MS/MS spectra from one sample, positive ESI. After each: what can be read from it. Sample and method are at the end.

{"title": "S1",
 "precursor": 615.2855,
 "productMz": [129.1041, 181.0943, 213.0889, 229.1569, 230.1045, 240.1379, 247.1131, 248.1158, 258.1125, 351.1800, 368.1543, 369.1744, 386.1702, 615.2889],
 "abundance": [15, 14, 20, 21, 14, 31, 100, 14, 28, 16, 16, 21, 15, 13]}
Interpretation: Likely formula C26H42N6O9S ([M+H]+, ion C26H43N6O9S+). This scan alone may not settle the call. Confidence 0.80. Elutes at 2.0 min.
Possible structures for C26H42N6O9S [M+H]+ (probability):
  0.17 CSCCC(NC(=O)C1CCCN1C(=O)C(CCC(=O)O)NC(=O)C(CCCCN)NC(=O)C1CCC(=O)N1)C(=O)O (in silico)
  0.83 other
Peaks:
  m/z 129.1041 C6H13N2O+
  m/z 181.0943 C4H13N4O4+

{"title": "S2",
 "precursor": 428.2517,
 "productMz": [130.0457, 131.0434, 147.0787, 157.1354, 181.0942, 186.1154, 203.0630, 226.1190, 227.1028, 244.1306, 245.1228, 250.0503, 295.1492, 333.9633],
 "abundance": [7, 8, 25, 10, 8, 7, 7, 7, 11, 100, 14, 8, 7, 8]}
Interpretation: Likely formula C19H33N5O6 ([M+H]+, ion C19H34N5O6+). Class: Polypeptides. This scan alone may not settle the call. Confidence 0.91. Elutes at 1.8 min.
Possible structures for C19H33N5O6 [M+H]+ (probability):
  0.12 CCC(C)C(NC(=O)C(C)N)C(=O)N1CCCC1C(=O)NC(CCC(N)=O)C(=O)O (in silico)
  0.08 CC(C)CC(NC(=O)C(C)N)C(=O)N1CCCC1C(=O)NC(CCC(N)=O)C(=O)O (in silico)
  0.80 other
Peaks:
  m/z 157.1354 C8H17N2O+
  m/z 181.0942 C4H13N4O4+
  m/z 226.1190 C10H16N3O3+
  m/z 227.1028 C10H15N2O4+
  m/z 244.1306 C10H18N3O4+
  m/z 245.1228 C9H17N4O4+

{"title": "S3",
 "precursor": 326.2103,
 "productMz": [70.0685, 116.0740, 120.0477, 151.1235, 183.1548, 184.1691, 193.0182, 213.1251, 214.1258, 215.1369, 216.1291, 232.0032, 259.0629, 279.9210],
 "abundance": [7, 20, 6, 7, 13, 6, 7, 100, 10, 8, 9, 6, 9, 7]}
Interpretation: Ion formula probably C16H28N3O4+. Confidence 0.58. Elutes at 1.7 min.
Possible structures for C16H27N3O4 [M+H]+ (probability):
  0.38 Ile-Pro-Pro, CCC(C)C(N)C(=O)N1CCCC1C(=O)N1CCCC1C(=O)O
  0.12 Leu-Pro-Pro, CC(C)CC(N)C(=O)N1CCCC1C(=O)N1CCCC1C(=O)O
  0.50 other
Peaks:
  m/z 151.1235 C9H15N2+
  m/z 184.1691 C11H22NO+
  m/z 215.1369 C10H19N2O3+

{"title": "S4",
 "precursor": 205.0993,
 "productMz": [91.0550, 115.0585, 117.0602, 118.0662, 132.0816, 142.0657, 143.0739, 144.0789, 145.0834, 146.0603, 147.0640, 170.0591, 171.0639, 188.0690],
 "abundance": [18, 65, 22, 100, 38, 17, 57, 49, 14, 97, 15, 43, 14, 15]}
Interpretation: Likely formula C11H12N2O2 ([M+H]+, ion C11H13N2O2+). Confidence 0.84. Elutes at 1.7 min.
Possible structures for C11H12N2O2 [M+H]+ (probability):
  0.15 Tryptophan, NC(Cc1c[nH]c2ccccc12)C(=O)O
  0.85 other
Peaks:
  m/z 91.0550 C7H7+
  m/z 118.0662 C8H8N+ (loss of C3H5NO2)
  m/z 132.0816 C9H10N+ (loss of C2H3NO2)
  m/z 142.0657 C10H8N+ (loss of CH5NO2)
  m/z 144.0789 C10H10N+ (loss of CH3NO2)
  m/z 146.0603 C9H8NO+ (loss of C2H5NO)
  m/z 170.0591 C11H8NO+ (loss of H2O + NH3)
  m/z 188.0690 C11H10NO2+ (loss of NH3)

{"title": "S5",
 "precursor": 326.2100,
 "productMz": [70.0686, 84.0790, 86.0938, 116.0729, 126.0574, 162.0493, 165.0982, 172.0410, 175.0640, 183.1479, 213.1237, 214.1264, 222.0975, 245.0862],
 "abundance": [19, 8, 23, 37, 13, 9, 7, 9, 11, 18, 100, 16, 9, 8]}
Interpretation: Ion formula probably C16H28N3O4+. Confidence 0.58. Elutes at 1.9 min.
Possible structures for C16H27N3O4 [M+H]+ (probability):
  0.38 Ile-Pro-Pro, CCC(C)C(N)C(=O)N1CCCC1C(=O)N1CCCC1C(=O)O
  0.12 Leu-Pro-Pro, CC(C)CC(N)C(=O)N1CCCC1C(=O)N1CCCC1C(=O)O
  0.50 other
Peaks:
  m/z 84.0790 C5H10N+
  m/z 162.0493 C4H8N3O4+
  m/z 172.0410 C10H6NO2+
  m/z 183.1479 C10H19N2O+
  m/z 213.1237 C10H17N2O3+

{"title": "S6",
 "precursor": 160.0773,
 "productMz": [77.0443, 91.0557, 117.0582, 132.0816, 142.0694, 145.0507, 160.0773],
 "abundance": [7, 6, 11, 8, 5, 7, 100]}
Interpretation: Likely formula C10H9NO ([M+H]+, ion C10H10NO+). Confidence 0.88. Elutes at 2.0 min.
Possible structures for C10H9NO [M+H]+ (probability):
  0.35 6-methoxyquinoline, COc1ccc2ncccc2c1
  0.07 Hydroxymethylquinoline, Cc1cc(O)c2ccccc2n1
  0.06 4-methylquinolin-5-ol, Cc1ccnc2cccc(O)c12
  0.52 other
Peaks:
  m/z 91.0557 C7H7+ (loss of C3H3NO)
  m/z 132.0816 C9H10N+ (loss of CO)
  m/z 160.0773 precursor

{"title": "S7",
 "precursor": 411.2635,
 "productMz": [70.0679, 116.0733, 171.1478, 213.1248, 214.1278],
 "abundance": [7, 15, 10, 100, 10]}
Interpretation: [M+H]+ of C20H34N4O5; probably CC(C)C(N)C(=O)NC(C(=O)N1CCCC1C(=O)N1CCCC1C(=O)O)C(C)C or a near isomer. Confidence 0.78. Elutes at 2.0 min.
Possible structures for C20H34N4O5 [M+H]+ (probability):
  0.78 CC(C)C(N)C(=O)NC(C(=O)N1CCCC1C(=O)N1CCCC1C(=O)O)C(C)C
  0.22 other
Peaks:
  m/z 171.1478 C9H19N2O+

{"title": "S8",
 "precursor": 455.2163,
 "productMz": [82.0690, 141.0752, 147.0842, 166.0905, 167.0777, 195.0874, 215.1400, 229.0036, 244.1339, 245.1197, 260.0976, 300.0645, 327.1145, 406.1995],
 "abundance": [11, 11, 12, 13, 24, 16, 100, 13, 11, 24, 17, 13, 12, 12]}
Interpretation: Likely formula C20H30N4O8 ([M+H]+, ion C20H31N4O8+). This scan alone may not settle the call. Confidence 0.87. Elutes at 2.0 min.
Possible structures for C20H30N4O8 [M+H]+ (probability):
  0.18 CC(C)C(NC(=O)C1CCCN1C(=O)C(CCC(=O)O)NC(=O)C1CCC(=O)N1)C(=O)O (in silico)
  0.82 other
Peaks:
  m/z 141.0752 C5H9N4O+
  m/z 215.1400 C10H19N2O3+
  m/z 244.1339 C15H18NO2+

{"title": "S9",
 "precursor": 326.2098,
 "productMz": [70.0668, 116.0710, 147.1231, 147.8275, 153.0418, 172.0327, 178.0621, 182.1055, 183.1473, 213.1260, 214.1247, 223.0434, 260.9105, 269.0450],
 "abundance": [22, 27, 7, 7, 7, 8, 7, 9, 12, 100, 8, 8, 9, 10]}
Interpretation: Ion formula probably C16H28N3O4+. Confidence 0.50. Elutes at 1.7 min.
Possible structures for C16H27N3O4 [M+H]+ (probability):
  0.38 Ile-Pro-Pro, CCC(C)C(N)C(=O)N1CCCC1C(=O)N1CCCC1C(=O)O
  0.04 Leu-Pro-Pro, CC(C)CC(N)C(=O)N1CCCC1C(=O)N1CCCC1C(=O)O
  0.58 other
Peaks:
  m/z 70.0668 C4H8N+
  m/z 116.0710 C5H10NO2+
  m/z 178.0621 C8H8N3O2+
  m/z 183.1473 C10H19N2O+
  m/z 214.1247 C14H16NO+

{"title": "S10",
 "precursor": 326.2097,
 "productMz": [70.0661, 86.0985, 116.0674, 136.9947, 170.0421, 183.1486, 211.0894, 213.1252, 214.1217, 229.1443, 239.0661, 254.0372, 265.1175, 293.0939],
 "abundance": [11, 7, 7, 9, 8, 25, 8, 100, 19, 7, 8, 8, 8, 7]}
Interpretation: Ion formula probably C16H28N3O4+. This scan alone may not settle the call. Confidence 0.80. Elutes at 1.9 min.
Possible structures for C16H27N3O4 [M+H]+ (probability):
  0.24 Ile-Pro-Pro, CCC(C)C(N)C(=O)N1CCCC1C(=O)N1CCCC1C(=O)O
  0.22 Leu-Pro-Pro, CC(C)CC(N)C(=O)N1CCCC1C(=O)N1CCCC1C(=O)O
  0.54 other
Peaks:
  m/z 70.0661 C4H8N+
  m/z 183.1486 C10H19N2O+
  m/z 214.1217 C14H16NO+
  m/z 229.1443 C12H21O4+ (loss of C4H7N3)

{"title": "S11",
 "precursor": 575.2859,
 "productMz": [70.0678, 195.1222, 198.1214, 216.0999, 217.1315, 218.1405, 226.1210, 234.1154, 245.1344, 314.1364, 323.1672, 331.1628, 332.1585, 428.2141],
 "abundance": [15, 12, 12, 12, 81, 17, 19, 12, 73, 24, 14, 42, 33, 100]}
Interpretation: Tentatively NC(=O)CCC(NC(=O)C1CCCN1C(=O)C1CCCN1C(=O)C(N)Cc1ccccc1)C(=O)NC(CO)C(=O)O or a related isomer (C27H38N6O8, [M+H]+). This scan alone may not settle the call. Confidence 0.64. Elutes at 1.9 min.
Possible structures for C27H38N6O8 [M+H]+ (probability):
  0.64 NC(=O)CCC(NC(=O)C1CCCN1C(=O)C1CCCN1C(=O)C(N)Cc1ccccc1)C(=O)NC(CO)C(=O)O
  0.36 other

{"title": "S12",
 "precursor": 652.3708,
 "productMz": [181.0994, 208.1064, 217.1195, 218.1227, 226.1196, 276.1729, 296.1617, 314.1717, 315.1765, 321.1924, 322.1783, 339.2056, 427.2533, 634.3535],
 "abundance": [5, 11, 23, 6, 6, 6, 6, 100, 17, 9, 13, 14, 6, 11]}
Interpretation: Likely formula C30H49N7O9 ([M+H]+, ion C30H50N7O9+). Confidence 0.90. Elutes at 2.1 min.
Possible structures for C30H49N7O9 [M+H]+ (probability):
  0.13 CC(C)CC(NC(=O)C1CCCN1C(=O)C(N)CCC(N)=O)C(=O)N1CCCC1C(=O)N1CCCC1C(=O)NC(C(=O)O)C(C)O (in silico)
  0.87 other
Peaks:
  m/z 181.0994 C14H13+
  m/z 226.1196 C10H16N3O3+
  m/z 634.3535 C30H48N7O8+ (loss of H2O)

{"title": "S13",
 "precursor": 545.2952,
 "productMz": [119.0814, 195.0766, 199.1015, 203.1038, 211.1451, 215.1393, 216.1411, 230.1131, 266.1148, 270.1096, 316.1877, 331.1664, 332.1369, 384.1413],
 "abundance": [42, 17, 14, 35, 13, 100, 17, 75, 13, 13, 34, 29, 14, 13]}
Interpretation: Likely formula C23H40N6O9 ([M+H]+, ion C23H41N6O9+). This scan alone may not settle the call. Confidence 0.87. Elutes at 1.8 min.
Possible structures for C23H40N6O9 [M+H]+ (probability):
  0.18 CC(C)C(NC(=O)C1CCCN1C(=O)C(NC(=O)C(CCC(N)=O)NC(=O)C(N)C(C)O)C(C)O)C(=O)O (in silico)
  0.82 other
Peaks:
  m/z 119.0814 C4H11N2O2+
  m/z 195.0766 C9H11N2O3+
  m/z 199.1015 C4H15N4O5+
  m/z 211.1451 C11H19N2O2+
  m/z 215.1393 C10H19N2O3+
  m/z 230.1131 C9H16N3O4+
  m/z 332.1369 C14H22NO8+
  m/z 384.1413 C16H22N3O8+

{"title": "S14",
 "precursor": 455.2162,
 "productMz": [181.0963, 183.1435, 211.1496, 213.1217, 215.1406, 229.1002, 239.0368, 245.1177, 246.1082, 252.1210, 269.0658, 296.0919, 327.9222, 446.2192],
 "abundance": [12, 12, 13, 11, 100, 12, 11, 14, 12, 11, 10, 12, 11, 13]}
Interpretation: Likely formula C20H30N4O8 ([M+H]+, ion C20H31N4O8+). This scan alone may not settle the call. Confidence 0.89. Elutes at 2.1 min.
Possible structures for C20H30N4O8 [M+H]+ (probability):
  0.18 CC(C)C(NC(=O)C1CCCN1C(=O)C(CCC(=O)O)NC(=O)C1CCC(=O)N1)C(=O)O (in silico)
  0.82 other
Peaks:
  m/z 181.0963 C9H13N2O2+
  m/z 211.1496 C16H19+
  m/z 229.1002 C18H13+
  m/z 245.1177 C15H17O3+
  m/z 246.1082 C9H16N3O5+
  m/z 269.0658 C12H13O7+
  m/z 296.0919 C17H14NO4+

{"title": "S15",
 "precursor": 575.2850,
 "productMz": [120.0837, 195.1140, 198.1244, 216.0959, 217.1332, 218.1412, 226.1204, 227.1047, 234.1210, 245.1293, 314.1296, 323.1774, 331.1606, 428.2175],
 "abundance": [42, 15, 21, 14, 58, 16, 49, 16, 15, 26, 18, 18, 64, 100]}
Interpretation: Tentatively NC(=O)CCC(NC(=O)C1CCCN1C(=O)C1CCCN1C(=O)C(N)Cc1ccccc1)C(=O)NC(CO)C(=O)O or a related isomer (C27H38N6O8, [M+H]+). Class: Polypeptides. This scan alone may not settle the call. Confidence 0.67. Elutes at 1.9 min.
Possible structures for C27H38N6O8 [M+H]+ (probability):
  0.67 NC(=O)CCC(NC(=O)C1CCCN1C(=O)C1CCCN1C(=O)C(N)Cc1ccccc1)C(=O)NC(CO)C(=O)O
  0.33 other
Peaks:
  m/z 195.1140 C10H15N2O2+
  m/z 198.1244 C9H16N3O2+
  m/z 217.1332 C13H17N2O+
  m/z 245.1293 C14H17N2O2+

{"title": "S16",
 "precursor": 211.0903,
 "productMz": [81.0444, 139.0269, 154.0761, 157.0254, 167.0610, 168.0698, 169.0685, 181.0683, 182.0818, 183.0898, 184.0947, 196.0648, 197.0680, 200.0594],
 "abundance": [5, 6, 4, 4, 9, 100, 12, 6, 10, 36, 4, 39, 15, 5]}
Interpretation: [M+H]+ of C13H10N2O, probably Pyocyanin, C[n+]1c2ccccc2nc2c([O-])cccc21. Class: Diazanaphthalenes. Confidence 0.88. Elutes at 1.7 min.
Possible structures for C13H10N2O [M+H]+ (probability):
  0.88 Pyocyanin, C[n+]1c2ccccc2nc2c([O-])cccc21
  0.12 other
Peaks:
  m/z 81.0444 C4H5N2+
  m/z 167.0610 C11H7N2+ (loss of C2H4O)
  m/z 183.0898 C12H11N2+ (loss of CO)

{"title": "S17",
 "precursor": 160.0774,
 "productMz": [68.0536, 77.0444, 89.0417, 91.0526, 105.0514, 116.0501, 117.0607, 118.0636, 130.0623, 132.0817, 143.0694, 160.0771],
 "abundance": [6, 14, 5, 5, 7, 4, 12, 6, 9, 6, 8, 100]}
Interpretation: Ion formula probably C10H10NO+. This scan alone may not settle the call. Elutes at 2.1 min.

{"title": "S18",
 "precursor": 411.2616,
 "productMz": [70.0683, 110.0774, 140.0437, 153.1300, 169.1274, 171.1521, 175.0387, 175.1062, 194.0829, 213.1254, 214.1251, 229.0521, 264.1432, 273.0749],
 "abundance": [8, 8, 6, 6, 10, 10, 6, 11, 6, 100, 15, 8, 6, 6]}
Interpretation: Tentatively CC(C)C(N)C(=O)NC(C(=O)N1CCCC1C(=O)N1CCCC1C(=O)O)C(C)C or a related isomer (C20H34N4O5, [M+H]+). This scan alone may not settle the call. Confidence 0.65. Elutes at 2.1 min.
Possible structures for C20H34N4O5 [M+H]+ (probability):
  0.65 CC(C)C(N)C(=O)NC(C(=O)N1CCCC1C(=O)N1CCCC1C(=O)O)C(C)C
  0.35 other
Peaks:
  m/z 140.0437 C5H6N3O2+
  m/z 175.0387 C10H7O3+
  m/z 175.1062 C7H15N2O3+
  m/z 194.0829 C10H12NO3+
  m/z 214.1251 C14H16NO+

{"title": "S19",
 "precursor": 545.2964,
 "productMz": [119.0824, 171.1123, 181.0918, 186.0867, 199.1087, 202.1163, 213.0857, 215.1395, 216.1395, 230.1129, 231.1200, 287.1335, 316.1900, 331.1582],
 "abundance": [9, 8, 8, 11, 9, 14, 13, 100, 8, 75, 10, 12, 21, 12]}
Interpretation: Likely formula C23H40N6O9 ([M+H]+, ion C23H41N6O9+). This scan alone may not settle the call. Confidence 0.89. Elutes at 1.8 min.
Possible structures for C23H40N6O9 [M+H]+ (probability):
  0.18 CC(C)C(NC(=O)C1CCCN1C(=O)C(NC(=O)C(CCC(N)=O)NC(=O)C(N)C(C)O)C(C)O)C(=O)O (in silico)
  0.82 other
Peaks:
  m/z 119.0824 C4H11N2O2+
  m/z 171.1123 C8H15N2O2+
  m/z 181.0918 C4H13N4O4+
  m/z 186.0867 C7H12N3O3+
  m/z 199.1087 C9H15N2O3+
  m/z 213.0857 C9H13N2O4+
  m/z 215.1395 C10H19N2O3+
  m/z 216.1395 C14H18NO+
  m/z 230.1129 C9H16N3O4+

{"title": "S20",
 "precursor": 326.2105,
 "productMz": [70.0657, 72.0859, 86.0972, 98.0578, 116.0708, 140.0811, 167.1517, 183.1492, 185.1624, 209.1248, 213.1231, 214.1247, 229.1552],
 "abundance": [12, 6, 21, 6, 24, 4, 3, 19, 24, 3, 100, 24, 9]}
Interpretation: Tentatively Ile-Pro-Pro, CCC(C)C(N)C(=O)N1CCCC1C(=O)N1CCCC1C(=O)O or a related isomer (C16H27N3O4, [M+H]+). Confidence 0.51. Elutes at 2.0 min.
Possible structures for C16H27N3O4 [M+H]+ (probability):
  0.32 Ile-Pro-Pro, CCC(C)C(N)C(=O)N1CCCC1C(=O)N1CCCC1C(=O)O
  0.26 Leu-Pro-Pro, CC(C)CC(N)C(=O)N1CCCC1C(=O)N1CCCC1C(=O)O
  0.42 other
Peaks:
  m/z 70.0657 C4H8N+
  m/z 86.0972 C5H12N+
  m/z 116.0708 C5H10NO2+
  m/z 183.1492 C10H19N2O+
  m/z 213.1231 C10H17N2O3+
  m/z 229.1552 C11H21N2O3+ (loss of C5H7NO)

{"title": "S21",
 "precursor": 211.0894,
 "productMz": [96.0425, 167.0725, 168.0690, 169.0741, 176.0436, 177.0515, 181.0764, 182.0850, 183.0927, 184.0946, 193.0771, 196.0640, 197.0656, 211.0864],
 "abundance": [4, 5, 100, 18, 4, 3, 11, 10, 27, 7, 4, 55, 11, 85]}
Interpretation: [M+H]+ of C13H10N2O, probably Pyocyanin, C[n+]1c2ccccc2nc2c([O-])cccc21. Confidence 0.88. Elutes at 1.8 min.
Possible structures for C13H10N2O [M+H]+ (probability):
  0.88 Pyocyanin, C[n+]1c2ccccc2nc2c([O-])cccc21
  0.12 other
Peaks:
  m/z 181.0764 C12H9N2+ (loss of CH2O)
  m/z 183.0927 C12H11N2+ (loss of CO)
  m/z 211.0864 precursor

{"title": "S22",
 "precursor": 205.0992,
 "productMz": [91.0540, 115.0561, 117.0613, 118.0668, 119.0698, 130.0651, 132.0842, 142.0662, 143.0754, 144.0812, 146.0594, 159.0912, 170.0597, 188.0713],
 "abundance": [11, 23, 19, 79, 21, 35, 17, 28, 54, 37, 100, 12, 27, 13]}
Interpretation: [M+H]+ of C11H12N2O2, probably Tryptophan, NC(Cc1c[nH]c2ccccc12)C(=O)O. Confidence 0.71. Elutes at 1.6 min.
Possible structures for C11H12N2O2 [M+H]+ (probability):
  0.71 Tryptophan, NC(Cc1c[nH]c2ccccc12)C(=O)O
  0.29 other
Peaks:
  m/z 91.0540 C7H7+
  m/z 115.0561 C9H7+ (loss of C2H6N2O2)
  m/z 118.0668 C8H8N+ (loss of C3H5NO2)
  m/z 130.0651 C9H8N+ indolylmethyl (quinolinium)
  m/z 142.0662 C10H8N+ (loss of CH5NO2)
  m/z 144.0812 C10H10N+ (loss of CH3NO2)
  m/z 146.0594 C9H8NO+ (loss of C2H5NO)
  m/z 159.0912 C10H11N2+ tryptophan immonium
  m/z 170.0597 C11H8NO+ (loss of H2O + NH3)
  m/z 188.0713 C11H10NO2+ (loss of NH3)

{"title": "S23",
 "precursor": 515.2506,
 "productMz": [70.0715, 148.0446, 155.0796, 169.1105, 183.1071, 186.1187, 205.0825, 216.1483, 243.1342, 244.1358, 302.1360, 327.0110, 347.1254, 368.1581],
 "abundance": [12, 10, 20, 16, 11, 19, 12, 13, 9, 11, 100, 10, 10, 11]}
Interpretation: Likely formula C21H34N6O9 ([M+H]+, ion C21H35N6O9+). This scan alone may not settle the call. Confidence 0.93. Elutes at 1.8 min.
Possible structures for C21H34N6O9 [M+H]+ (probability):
  0.19 CC(C)C(NC(=O)C(N)CC(N)=O)C(=O)N1CCCC1C(=O)NCC(=O)NC(CCC(=O)O)C(=O)O (in silico)
  0.81 other
Peaks:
  m/z 183.1071 C4H15N4O4+
  m/z 216.1483 C13H18N3+
  m/z 244.1358 C15H18NO2+

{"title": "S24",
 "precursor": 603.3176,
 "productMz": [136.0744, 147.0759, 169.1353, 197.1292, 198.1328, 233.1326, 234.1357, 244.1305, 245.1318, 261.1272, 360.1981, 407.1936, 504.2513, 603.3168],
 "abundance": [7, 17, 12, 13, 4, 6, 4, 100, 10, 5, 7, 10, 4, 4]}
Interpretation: [M+H]+ of C29H42N6O8; probably CC(C)C(N)C(=O)N1CCCC1C(=O)NC(Cc1ccc(O)cc1)C(=O)N1CCCC1C(=O)NC(CCC(N)=O)C(=O)O or a near isomer. Confidence 0.76. Elutes at 2.1 min.
Possible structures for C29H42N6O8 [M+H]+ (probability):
  0.76 CC(C)C(N)C(=O)N1CCCC1C(=O)NC(Cc1ccc(O)cc1)C(=O)N1CCCC1C(=O)NC(CCC(N)=O)C(=O)O
  0.24 other
Peaks:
  m/z 147.0759 C5H11N2O3+
  m/z 169.1353 C9H17N2O+
  m/z 197.1292 C10H17N2O2+
  m/z 233.1326 C18H17+
  m/z 261.1272 C19H17O+
  m/z 603.3168 precursor

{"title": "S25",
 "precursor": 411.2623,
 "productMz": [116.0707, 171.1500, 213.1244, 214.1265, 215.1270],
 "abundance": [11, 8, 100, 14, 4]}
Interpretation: [M+H]+ of C20H34N4O5; probably CC(C)C(N)C(=O)NC(C(=O)N1CCCC1C(=O)N1CCCC1C(=O)O)C(C)C or a near isomer. Confidence 0.76. Elutes at 1.9 min.
Possible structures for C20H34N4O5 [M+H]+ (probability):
  0.76 CC(C)C(N)C(=O)NC(C(=O)N1CCCC1C(=O)N1CCCC1C(=O)O)C(C)C
  0.24 other
Peaks:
  m/z 116.0707 C5H10NO2+
  m/z 171.1500 C9H19N2O+
  m/z 213.1244 C10H17N2O3+

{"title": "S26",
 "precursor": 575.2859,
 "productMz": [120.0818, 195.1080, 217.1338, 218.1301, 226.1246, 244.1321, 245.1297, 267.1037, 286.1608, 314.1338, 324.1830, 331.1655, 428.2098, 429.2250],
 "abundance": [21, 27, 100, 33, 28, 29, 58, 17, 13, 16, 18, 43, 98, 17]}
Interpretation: Tentatively NC(=O)CCC(NC(=O)C1CCCN1C(=O)C1CCCN1C(=O)C(N)Cc1ccccc1)C(=O)NC(CO)C(=O)O or a related isomer (C27H38N6O8, [M+H]+). Class: Polypeptides. This scan alone may not settle the call. Confidence 0.70. Elutes at 2.0 min.
Possible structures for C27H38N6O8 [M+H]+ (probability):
  0.70 NC(=O)CCC(NC(=O)C1CCCN1C(=O)C1CCCN1C(=O)C(N)Cc1ccccc1)C(=O)NC(CO)C(=O)O
  0.30 other
Peaks:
  m/z 120.0818 C8H10N+
  m/z 195.1080 C5H15N4O4+
  m/z 217.1338 C13H17N2O+
  m/z 226.1246 C15H16NO+
  m/z 244.1321 C15H18NO2+
  m/z 429.2250 C21H29N6O4+

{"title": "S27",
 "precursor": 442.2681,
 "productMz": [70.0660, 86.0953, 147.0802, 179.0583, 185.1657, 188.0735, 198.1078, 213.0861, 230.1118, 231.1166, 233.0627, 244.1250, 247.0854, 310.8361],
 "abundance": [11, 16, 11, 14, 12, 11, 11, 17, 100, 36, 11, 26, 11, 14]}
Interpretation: Likely formula C20H35N5O6 ([M+H]+, ion C20H36N5O6+). This scan alone may not settle the call. Confidence 0.71. Elutes at 1.6 min.
Possible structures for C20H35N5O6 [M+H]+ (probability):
  0.08 CCC(C)C(N)C(=O)NC(C(=O)N1CCCC1C(=O)NC(CC(N)=O)C(=O)O)C(C)C (in silico)
  0.04 CC(C)CC(N)C(=O)NC(C(=O)N1CCCC1C(=O)NC(CC(N)=O)C(=O)O)C(C)C (in silico)
  0.88 other
Peaks:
  m/z 70.0660 C4H8N+
  m/z 86.0953 C5H12N+
  m/z 147.0802 C10H11O+
  m/z 185.1657 C10H21N2O+
  m/z 198.1078 C5H16N3O5+
  m/z 213.0861 C9H13N2O4+
  m/z 244.1250 C5H18N5O6+

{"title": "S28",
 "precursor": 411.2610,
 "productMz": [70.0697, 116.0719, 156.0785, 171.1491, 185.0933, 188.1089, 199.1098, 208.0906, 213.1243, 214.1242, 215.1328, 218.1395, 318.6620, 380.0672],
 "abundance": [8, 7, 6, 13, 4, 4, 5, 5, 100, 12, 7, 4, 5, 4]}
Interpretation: Tentatively CC(C)C(N)C(=O)NC(C(=O)N1CCCC1C(=O)N1CCCC1C(=O)O)C(C)C or a related isomer (C20H34N4O5, [M+H]+). Confidence 0.69. Elutes at 2.1 min.
Possible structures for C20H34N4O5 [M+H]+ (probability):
  0.69 CC(C)C(N)C(=O)NC(C(=O)N1CCCC1C(=O)N1CCCC1C(=O)O)C(C)C
  0.31 other
Peaks:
  m/z 116.0719 C5H10NO2+
  m/z 171.1491 C9H19N2O+
  m/z 188.1089 C12H14NO+
  m/z 208.0906 C6H14N3O5+
  m/z 213.1243 C10H17N2O3+
  m/z 214.1242 C14H16NO+
  m/z 218.1395 C10H20NO4+

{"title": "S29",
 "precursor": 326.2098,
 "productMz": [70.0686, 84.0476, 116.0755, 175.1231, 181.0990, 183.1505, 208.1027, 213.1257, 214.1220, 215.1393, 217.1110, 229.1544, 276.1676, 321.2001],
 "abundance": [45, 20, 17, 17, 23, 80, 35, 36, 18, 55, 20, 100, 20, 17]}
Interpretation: Likely formula C16H27N3O4 ([M+H]+, ion C16H28N3O4+). This scan alone may not settle the call. Confidence 0.73. Elutes at 2.1 min.
Possible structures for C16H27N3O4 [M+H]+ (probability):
  0.22 Ile-Pro-Pro, CCC(C)C(N)C(=O)N1CCCC1C(=O)N1CCCC1C(=O)O
  0.20 Leu-Pro-Pro, CC(C)CC(N)C(=O)N1CCCC1C(=O)N1CCCC1C(=O)O
  0.05 Pro-Ile-Pro, CCC(C)C(NC(=O)C1CCCN1)C(=O)N1CCCC1C(=O)O
  0.03 Pro-Leu-Pro, CC(C)CC(NC(=O)C1CCCN1)C(=O)N1CCCC1C(=O)O
  0.50 other
Peaks:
  m/z 175.1231 C11H15N2+
  m/z 181.0990 C9H13N2O2+
  m/z 183.1505 C10H19N2O+
  m/z 214.1220 C14H16NO+
  m/z 215.1393 C10H19N2O3+
  m/z 229.1544 C11H21N2O3+ (loss of C5H7NO)
  m/z 276.1676 C15H22N3O2+ (loss of CH6O2)

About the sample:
Organism: Pseudomonas aeruginosa
Instrument: microTOF LC
Preparation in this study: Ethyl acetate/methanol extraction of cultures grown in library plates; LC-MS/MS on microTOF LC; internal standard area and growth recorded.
Extract: ethyl acetate/methanol
Strain: PA14
Genotype: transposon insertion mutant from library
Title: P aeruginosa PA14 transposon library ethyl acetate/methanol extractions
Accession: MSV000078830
